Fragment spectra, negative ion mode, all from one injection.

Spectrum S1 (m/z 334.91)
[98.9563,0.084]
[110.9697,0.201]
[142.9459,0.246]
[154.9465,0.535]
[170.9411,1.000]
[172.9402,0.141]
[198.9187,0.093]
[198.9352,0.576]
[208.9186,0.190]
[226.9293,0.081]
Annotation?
Likely inorganic or metal-containing ion. Estimated probability 0.80. RT 0.6 min. CE 30.

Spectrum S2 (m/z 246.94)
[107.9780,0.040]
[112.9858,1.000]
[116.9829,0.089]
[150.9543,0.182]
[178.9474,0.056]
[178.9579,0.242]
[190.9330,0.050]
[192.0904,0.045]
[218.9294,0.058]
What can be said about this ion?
Likely inorganic or metal-containing ion. Estimated probability 0.80. RT 0.5 min. CE 30.

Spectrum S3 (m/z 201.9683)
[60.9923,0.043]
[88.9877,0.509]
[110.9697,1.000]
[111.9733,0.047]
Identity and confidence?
Likely inorganic or metal-containing ion. Estimated probability 0.80. RT 0.6 min. CE 30.

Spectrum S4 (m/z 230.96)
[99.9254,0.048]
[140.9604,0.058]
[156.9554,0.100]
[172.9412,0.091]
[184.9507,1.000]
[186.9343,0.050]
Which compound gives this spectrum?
Likely inorganic or metal-containing ion. Estimated probability 0.80. RT 0.6 min. CE 30.

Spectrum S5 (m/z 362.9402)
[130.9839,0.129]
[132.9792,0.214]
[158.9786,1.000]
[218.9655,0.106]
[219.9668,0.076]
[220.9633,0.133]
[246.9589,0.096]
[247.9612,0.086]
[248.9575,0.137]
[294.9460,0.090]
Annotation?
Likely inorganic or metal-containing ion. Estimated probability 0.65. RT 0.6 min. CE 30.

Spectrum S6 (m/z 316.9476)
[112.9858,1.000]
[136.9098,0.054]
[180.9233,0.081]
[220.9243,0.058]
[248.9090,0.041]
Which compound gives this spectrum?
Likely inorganic or metal-containing ion. Estimated probability 0.80. RT 0.5 min. CE 30.

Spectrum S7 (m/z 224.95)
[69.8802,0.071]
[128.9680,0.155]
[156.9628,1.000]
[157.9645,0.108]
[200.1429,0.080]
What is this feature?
Likely inorganic or metal-containing ion. Estimated probability 0.65. RT 0.7 min. CE 30.

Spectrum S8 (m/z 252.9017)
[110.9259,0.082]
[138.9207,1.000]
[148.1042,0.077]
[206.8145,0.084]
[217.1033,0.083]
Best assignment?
Likely inorganic or metal-containing ion. Estimated probability 0.65. RT 0.7 min. CE 30.

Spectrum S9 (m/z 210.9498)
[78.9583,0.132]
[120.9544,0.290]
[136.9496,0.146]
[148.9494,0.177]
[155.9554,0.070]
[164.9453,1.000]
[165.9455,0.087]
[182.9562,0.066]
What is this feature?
Likely inorganic or metal-containing ion. Estimated probability 0.80. RT 0.7 min. CE 30.

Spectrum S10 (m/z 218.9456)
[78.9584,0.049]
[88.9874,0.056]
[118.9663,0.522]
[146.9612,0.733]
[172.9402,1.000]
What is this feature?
Likely inorganic or metal-containing ion. Estimated probability 0.80. RT 0.6 min. CE 30.

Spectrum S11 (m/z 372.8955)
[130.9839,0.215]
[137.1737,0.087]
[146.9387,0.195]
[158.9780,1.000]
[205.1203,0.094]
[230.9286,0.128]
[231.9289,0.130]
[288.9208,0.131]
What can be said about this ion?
Likely inorganic or metal-containing ion. Estimated probability 0.65. RT 0.6 min. CE 30.

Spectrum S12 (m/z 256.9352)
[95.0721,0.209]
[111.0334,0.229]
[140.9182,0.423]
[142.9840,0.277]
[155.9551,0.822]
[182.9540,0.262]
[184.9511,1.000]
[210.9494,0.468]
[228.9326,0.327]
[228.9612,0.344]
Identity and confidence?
Likely inorganic or metal-containing ion. Estimated probability 0.65. RT 0.7 min. CE 30.

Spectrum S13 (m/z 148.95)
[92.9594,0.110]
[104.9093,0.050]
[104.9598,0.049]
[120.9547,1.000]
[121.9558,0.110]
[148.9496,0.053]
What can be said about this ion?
Likely inorganic or metal-containing ion. Estimated probability 0.80. RT 0.7 min. CE 30.

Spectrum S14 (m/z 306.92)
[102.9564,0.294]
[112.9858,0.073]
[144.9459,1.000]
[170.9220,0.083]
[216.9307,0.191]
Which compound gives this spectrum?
Likely inorganic or metal-containing ion. Estimated probability 0.65. RT 0.5 min. CE 30.

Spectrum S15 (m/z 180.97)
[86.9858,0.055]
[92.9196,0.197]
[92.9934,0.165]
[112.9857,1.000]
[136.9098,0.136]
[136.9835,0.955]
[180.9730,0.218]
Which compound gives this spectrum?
Likely inorganic or metal-containing ion. Estimated probability 0.80. RT 0.5 min. CE 30.

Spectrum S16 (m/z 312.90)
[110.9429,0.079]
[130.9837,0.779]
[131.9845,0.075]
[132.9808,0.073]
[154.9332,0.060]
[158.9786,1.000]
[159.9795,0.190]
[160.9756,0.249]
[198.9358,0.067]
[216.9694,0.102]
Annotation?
Likely inorganic or metal-containing ion. Estimated probability 0.80. RT 0.7 min. CE 30.

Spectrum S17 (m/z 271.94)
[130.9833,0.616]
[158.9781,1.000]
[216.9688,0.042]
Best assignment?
Likely inorganic or metal-containing ion. Estimated probability 0.65. RT 0.7 min. CE 30.

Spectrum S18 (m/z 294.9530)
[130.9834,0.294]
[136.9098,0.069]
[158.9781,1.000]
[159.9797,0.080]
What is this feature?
Likely inorganic or metal-containing ion. Estimated probability 0.80. RT 0.6 min. CE 30.

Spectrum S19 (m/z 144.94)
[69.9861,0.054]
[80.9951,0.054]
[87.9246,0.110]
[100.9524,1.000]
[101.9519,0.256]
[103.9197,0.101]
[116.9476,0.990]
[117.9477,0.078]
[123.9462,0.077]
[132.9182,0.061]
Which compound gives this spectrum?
Likely inorganic or metal-containing ion. Estimated probability 0.80. RT 0.6 min. CE 30.

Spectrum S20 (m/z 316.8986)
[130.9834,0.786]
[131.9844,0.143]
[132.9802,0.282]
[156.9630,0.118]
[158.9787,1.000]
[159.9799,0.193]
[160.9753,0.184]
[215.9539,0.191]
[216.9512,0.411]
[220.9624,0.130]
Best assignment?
Likely inorganic or metal-containing ion. Estimated probability 0.65. RT 0.7 min. CE 30.

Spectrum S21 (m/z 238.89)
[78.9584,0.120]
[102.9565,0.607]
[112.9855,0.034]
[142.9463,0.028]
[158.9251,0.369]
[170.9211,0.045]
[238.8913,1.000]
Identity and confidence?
Likely inorganic or metal-containing ion. Estimated probability 0.80. The spectrum may be mixed. RT 0.5 min. CE 30.

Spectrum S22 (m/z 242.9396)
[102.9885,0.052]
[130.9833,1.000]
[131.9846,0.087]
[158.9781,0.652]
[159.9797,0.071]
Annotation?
Likely inorganic or metal-containing ion. Estimated probability 0.80. RT 0.7 min. CE 30.

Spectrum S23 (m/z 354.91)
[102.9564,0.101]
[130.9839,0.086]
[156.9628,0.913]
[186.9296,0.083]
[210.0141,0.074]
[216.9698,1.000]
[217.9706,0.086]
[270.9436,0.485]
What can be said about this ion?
Likely inorganic or metal-containing ion. Estimated probability 0.65. RT 0.7 min. CE 30.

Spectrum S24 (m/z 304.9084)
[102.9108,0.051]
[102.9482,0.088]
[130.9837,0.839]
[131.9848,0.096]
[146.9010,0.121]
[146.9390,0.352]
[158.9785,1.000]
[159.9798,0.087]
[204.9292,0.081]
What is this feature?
Likely inorganic or metal-containing ion. Estimated probability 0.80. RT 0.6 min. CE 30.

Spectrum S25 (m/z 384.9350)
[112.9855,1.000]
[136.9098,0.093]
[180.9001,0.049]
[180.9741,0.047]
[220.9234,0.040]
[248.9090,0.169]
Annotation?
Likely salt cluster ion: C6O6F9Na2-. Estimated probability 0.94. RT 0.6 min. CE 30.

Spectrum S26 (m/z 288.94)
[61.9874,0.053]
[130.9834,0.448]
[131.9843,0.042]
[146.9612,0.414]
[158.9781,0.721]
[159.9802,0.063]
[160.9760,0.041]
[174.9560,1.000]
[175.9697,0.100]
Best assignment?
Likely inorganic or metal-containing ion. Estimated probability 0.80. RT 0.7 min. CE 30.

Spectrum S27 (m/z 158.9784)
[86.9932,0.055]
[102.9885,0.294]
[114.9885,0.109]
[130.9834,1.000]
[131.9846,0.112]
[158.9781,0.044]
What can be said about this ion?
Unknown. RT 0.6 min. CE 30.

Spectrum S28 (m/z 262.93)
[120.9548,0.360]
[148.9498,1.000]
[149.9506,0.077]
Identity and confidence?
Likely inorganic or metal-containing ion. Estimated probability 0.80. RT 0.7 min. CE 30.

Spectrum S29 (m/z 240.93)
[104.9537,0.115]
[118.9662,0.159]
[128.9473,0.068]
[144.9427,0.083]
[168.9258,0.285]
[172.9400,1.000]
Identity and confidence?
Likely inorganic or metal-containing ion. Estimated probability 0.80. RT 0.5 min. CE 30.

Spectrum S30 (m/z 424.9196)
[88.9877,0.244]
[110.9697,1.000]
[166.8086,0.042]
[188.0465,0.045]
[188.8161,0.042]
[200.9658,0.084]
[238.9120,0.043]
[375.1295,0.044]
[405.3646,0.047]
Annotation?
Likely inorganic or metal-containing ion. Estimated probability 0.80. RT 0.5 min. CE 30.

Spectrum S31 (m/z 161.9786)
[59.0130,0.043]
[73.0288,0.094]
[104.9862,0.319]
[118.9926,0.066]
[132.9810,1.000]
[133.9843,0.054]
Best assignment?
Likely inorganic or metal-containing ion. Estimated probability 0.65. RT 0.7 min. CE 30.

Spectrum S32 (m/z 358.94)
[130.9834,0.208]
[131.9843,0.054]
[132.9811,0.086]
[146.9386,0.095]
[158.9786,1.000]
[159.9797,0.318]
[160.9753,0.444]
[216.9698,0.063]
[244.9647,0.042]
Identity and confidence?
Likely inorganic or metal-containing ion. Estimated probability 0.65. The spectrum may be mixed. RT 0.7 min. CE 30.

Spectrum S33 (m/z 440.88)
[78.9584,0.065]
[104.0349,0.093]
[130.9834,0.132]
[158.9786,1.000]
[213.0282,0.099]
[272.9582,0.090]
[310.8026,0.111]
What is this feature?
Likely inorganic or metal-containing ion. Estimated probability 0.80. RT 0.7 min. CE 30.

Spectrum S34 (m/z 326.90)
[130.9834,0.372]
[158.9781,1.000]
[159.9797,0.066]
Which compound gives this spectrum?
Likely inorganic or metal-containing ion. Estimated probability 0.80. RT 0.7 min. CE 30.

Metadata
Organism: Zea mays
Mass spectrometer: Thermo Q Exactive Orbitrap
This injection: treatment: control temperature (normal day / normal night); method: negative mode; material: Maize kernel; time: 16 days after pollination; chromatography: Reversed phase; ACE Excel 2 C18-PFP (100 x 2.1mm, 2um)
Project: 2014 Biotron Experiment Metabolites
Accession: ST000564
